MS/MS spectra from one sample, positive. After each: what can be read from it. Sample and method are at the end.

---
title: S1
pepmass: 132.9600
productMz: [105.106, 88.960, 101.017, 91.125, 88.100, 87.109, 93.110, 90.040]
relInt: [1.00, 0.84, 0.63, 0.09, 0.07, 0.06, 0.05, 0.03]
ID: Reads as inorganic or metal-containing ion. A better scan would help confirm this. Retention time: 10.9 min.

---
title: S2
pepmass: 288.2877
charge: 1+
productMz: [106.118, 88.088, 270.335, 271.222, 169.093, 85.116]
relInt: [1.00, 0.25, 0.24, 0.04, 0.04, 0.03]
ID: Ion formula probably C17H38NO2+. A better scan would help confirm this. Some main peaks are unassigned, so the spectrum may be mixed. Retention time: 10.9 min.

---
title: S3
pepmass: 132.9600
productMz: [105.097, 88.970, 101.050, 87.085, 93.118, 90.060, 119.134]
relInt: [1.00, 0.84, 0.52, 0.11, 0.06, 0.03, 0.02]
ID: Reads as inorganic or metal-containing ion. A better scan would help confirm this. Retention time: 10.9 min.

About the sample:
Organism: Homo sapiens
Mass spectrometer: LTQ Orbitrap Velos (Thermo Scientific)
Sample metadata: material: maternal plasma
Title: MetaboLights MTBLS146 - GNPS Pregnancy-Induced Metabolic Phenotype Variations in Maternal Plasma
